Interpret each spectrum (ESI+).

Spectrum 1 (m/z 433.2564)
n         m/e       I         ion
1         110.070   7
2         189.092   4
3         228.121   100
4         229.124   22
5         229.151   16        C9H22N2NaO3+
6         230.159   4
7         250.106   4
8         285.279   3
9         314.824   5
10        328.215   6         C17H30NO5+ (loss of CH8NNaO3)
11        386.078   5
12        407.873   4
Result: Ion formula probably C18H38N2NaO8+. This ion alone may not settle the call. Retention time: 0.9 min.

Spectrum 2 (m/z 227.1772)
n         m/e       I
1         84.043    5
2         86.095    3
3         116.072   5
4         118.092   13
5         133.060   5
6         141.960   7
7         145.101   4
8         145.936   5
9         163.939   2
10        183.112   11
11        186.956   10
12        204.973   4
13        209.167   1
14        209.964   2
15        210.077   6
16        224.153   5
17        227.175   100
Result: Ion formula probably C12H23N2O2+. This scan alone may not settle the call. Retention time: 1.3 min.

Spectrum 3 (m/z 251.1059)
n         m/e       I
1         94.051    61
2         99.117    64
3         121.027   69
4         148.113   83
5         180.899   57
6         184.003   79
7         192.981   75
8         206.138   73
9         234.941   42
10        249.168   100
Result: Ion formula probably C15H16NaO2+. This ion alone may not settle the call. Some main peaks are unassigned, so the spectrum may be mixed. Retention time: 1.5 min.

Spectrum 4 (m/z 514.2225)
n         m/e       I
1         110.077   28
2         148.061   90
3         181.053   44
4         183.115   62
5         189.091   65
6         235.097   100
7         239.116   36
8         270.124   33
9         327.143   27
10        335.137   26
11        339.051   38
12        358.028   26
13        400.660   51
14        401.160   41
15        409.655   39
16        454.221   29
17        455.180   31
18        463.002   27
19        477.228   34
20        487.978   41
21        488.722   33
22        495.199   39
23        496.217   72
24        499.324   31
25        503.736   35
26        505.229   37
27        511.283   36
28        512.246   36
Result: Candidate ion formulas, none certain: C31H32NO6+ 0.09. Retention time: 1.9 min.

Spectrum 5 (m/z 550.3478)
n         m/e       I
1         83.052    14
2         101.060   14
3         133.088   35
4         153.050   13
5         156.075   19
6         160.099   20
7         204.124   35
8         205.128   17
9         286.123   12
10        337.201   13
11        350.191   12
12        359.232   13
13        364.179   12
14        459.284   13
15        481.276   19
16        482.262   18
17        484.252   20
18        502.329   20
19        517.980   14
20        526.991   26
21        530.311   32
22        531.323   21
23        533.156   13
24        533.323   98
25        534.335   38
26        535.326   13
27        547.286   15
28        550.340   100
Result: Ion formula probably C23H52NO13+. This scan alone may not settle the call. Retention time: 2.7 min.

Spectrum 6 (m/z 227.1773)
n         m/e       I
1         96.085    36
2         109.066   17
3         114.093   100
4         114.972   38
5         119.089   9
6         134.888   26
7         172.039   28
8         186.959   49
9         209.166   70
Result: Ion formula probably C12H23N2O2+. This scan alone may not settle the call. Some main peaks are unassigned, so the spectrum may be mixed. Retention time: 2.8 min.

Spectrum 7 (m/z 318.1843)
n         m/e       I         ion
1         89.060    22
2         134.088   21
3         144.084   25
4         159.093   67        C10H11N2+ (loss of C7H13NO3)
5         187.224   21
6         208.024   17
7         211.109   19
8         225.101   17        C14H13N2O+ (loss of C3H11NO2)
9         261.999   14
10        263.160   13
11        272.174   11        C16H22N3O+ (loss of CH2O2)
12        281.137   10
13        301.154   100       C17H21N2O3+ (loss of NH3)
14        302.129   19
15        302.176   14
16        302.214   25
17        306.191   49
18        307.194   15
19        316.210   14
Result: Ion formula probably C17H24N3O3+. This scan alone may not settle the call. Retention time: 2.9 min.
Chance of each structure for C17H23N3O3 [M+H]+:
  tryptophylisoleucine, CCC(C)C(NC(=O)C(N)Cc1c[nH]c2ccccc12)C(=O)O 0.10
  CC(C)CC(NC(=O)C(N)Cc1c[nH]c2ccccc12)C(=O)O 0.06
  not listed 0.84

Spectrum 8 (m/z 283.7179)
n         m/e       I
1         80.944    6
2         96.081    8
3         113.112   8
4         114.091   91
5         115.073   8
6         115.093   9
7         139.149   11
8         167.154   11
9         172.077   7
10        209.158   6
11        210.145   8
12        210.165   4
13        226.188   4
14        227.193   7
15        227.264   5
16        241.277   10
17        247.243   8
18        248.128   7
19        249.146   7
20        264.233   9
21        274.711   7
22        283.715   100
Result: No annotation. Retention time: 3.0 min.

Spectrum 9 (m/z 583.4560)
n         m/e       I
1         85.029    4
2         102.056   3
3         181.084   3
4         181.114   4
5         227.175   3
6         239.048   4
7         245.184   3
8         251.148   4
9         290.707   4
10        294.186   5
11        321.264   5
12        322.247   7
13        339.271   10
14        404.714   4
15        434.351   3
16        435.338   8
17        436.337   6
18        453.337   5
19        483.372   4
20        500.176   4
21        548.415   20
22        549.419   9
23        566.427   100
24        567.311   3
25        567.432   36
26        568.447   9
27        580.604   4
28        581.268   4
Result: Losses from the precursor: NH3 to 566.427, H2O + NH3 to 548.415. Candidate ion formulas, none certain: C35H59N4O3+ 0.23. Retention time: 3.0 min.

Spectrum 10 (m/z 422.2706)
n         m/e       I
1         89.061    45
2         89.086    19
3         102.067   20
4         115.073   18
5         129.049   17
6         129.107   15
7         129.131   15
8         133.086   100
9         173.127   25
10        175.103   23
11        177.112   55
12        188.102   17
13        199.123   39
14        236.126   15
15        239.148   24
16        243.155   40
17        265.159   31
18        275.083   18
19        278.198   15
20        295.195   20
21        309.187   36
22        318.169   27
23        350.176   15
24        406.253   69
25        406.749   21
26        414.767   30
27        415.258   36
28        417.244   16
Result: Small ions: 89.061 C4H9O2+. Commonly read as 89.061 (polyethylene glycol unit), though other structures fit. Retention time: 3.2 min.

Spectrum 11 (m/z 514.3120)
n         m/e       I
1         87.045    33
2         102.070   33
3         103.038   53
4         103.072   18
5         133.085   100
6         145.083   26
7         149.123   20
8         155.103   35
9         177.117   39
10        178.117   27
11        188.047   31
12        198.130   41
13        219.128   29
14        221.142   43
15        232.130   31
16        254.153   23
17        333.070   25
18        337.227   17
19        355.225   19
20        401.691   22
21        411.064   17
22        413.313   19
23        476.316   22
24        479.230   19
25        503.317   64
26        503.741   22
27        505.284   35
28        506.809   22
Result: Small ions: 103.038 C4H7O3+, 87.045 C4H7O2+. Retention time: 3.5 min.

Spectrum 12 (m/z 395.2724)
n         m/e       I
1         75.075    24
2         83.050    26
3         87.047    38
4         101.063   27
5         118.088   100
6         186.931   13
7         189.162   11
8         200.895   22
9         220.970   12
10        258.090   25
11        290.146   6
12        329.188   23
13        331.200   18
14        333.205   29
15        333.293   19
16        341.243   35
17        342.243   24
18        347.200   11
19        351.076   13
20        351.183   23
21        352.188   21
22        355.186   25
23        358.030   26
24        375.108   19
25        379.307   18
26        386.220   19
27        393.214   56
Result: Losses from the precursor: 3 H2O to 341.243. Small ions: 118.088 C5H12NO2+. Retention time: 4.1 min.

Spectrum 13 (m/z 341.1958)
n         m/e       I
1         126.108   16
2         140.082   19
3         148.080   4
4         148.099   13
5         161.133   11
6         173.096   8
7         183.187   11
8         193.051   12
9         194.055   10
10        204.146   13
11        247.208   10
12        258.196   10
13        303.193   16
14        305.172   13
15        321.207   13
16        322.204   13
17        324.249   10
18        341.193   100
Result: Losses from the precursor: 2 H2O to 305.172, C6H12O6 to 161.133. Retention time: 4.1 min.

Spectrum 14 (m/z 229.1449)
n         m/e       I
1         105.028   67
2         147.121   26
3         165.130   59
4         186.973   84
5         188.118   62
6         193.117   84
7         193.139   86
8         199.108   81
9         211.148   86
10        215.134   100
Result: Ion formula probably C12H21O4+. This scan alone may not settle the call. Retention time: 4.7 min.

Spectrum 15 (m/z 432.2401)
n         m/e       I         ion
1         91.054    6         C7H7+
2         107.087   6         C8H11+
3         111.045   7         C6H7O2+
4         117.070   6         C9H9+
5         118.085   6         C5H12NO2+
6         119.085   100       C9H11+
7         120.088   14
8         130.061   5
9         135.082   28        C9H11O+
10        136.085   7
11        138.137   6
12        145.054   5
13        147.066   9         C6H11O4+
14        185.011   5
15        228.120   9         C11H18NO4+
16        247.166   5
17        260.112   5         C11H18NO6+ (loss of C13H16)
18        281.138   29        C15H21O5+ (loss of C9H13NO)
19        282.146   5
20        322.103   6
21        329.118   5
22        370.286   10
23        390.829   4
24        397.274   9
25        413.114   5
26        415.210   82        C24H31O6+ (loss of NH3)
27        415.276   7
28        416.218   13
Result: Ion formula probably C24H34NO6+. Retention time: 5.3 min.

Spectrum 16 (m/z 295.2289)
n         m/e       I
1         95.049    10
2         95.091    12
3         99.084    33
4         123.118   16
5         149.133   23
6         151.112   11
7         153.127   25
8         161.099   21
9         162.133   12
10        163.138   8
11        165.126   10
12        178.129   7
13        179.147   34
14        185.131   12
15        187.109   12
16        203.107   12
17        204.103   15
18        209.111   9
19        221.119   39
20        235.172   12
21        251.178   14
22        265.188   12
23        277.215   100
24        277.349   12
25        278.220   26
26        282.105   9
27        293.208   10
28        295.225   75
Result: Ion formula probably C18H31O3+. Retention time: 6.1 min.

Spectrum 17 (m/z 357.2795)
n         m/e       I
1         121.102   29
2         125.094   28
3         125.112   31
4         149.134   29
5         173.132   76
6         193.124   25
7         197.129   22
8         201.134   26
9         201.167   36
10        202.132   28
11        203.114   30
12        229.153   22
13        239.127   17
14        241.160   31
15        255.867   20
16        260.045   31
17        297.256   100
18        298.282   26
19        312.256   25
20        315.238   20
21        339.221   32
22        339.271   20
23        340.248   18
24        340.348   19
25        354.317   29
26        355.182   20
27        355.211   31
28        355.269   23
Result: Ion formula probably C24H37O2+. Some main peaks are unassigned, so the spectrum may be mixed. Retention time: 6.3 min.

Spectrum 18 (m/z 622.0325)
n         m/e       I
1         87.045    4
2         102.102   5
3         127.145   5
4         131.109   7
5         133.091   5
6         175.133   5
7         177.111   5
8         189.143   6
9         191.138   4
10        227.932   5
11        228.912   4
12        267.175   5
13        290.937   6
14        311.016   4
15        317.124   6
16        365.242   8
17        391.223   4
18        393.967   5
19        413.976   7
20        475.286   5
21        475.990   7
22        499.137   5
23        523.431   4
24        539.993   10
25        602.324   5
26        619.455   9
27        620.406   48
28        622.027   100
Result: Small ions: 102.102 C4H12N3+, 87.045 C4H7O2+. Retention time: 7.1 min.

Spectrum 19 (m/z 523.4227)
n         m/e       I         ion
1         89.061    34
2         99.116    7         C7H15+
3         117.092   18        C6H13O2+
4         126.138   12
5         133.087   71
6         134.094   9
7         177.114   43
8         177.151   7
9         221.140   15
10        250.182   8
11        270.316   12
12        283.177   10        C12H27O7+
13        285.277   36        C18H37O2+
14        298.344   29
15        299.355   14
16        327.201   44        C14H31O8+ (loss of C14H28)
17        328.200   10
18        335.275   9         C18H39O5+ (loss of C10H20O3)
19        373.327   7         C22H45O4+ (loss of C6H14O4)
20        391.345   14        C22H47O5+ (loss of C6H12O3)
21        439.321   7         C22H47O8+ (loss of C6H12)
22        479.396   10        C26H55O7+ (loss of C2H4O)
23        481.362   36
24        482.362   13
25        499.406   7
26        521.355   8
27        521.422   7
28        523.420   100       C28H59O8+ precursor
Result: Ion formula probably C28H59O8+. Retention time: 7.4 min.
Chance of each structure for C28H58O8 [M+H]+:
  CCCCCCCCCCCCCCOCCOCCOCCOCCOCCOCCOCCO 0.38
  CC(C)(C)OCCCCCCCCCCCCOCCOCCOCCOCCOCCOCCO 0.05
  not listed 0.57

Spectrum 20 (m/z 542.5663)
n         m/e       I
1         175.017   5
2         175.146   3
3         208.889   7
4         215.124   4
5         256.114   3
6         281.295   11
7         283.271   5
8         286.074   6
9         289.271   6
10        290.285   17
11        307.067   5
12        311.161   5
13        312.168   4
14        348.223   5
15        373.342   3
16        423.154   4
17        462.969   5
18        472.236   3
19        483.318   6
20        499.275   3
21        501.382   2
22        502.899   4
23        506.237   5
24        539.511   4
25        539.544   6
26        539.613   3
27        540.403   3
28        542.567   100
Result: Ion formula probably C38H72N+. Retention time: 9.1 min.

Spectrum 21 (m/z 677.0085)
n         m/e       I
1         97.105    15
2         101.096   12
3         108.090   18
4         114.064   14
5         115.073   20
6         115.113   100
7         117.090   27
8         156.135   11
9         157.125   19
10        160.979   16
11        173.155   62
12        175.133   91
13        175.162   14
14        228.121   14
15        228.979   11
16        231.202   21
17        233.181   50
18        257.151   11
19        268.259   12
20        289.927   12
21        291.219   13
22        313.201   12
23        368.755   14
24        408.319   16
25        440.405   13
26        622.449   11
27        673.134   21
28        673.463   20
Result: Small ions: 173.155 C10H21O2+, 114.064 C4H8N3O+. Retention time: 9.5 min.

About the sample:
Organism or sample type: Homo sapiens
Acquired on: maXis
Preparation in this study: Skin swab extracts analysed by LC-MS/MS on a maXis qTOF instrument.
Material: skin swab extract
Data set: skin swabs
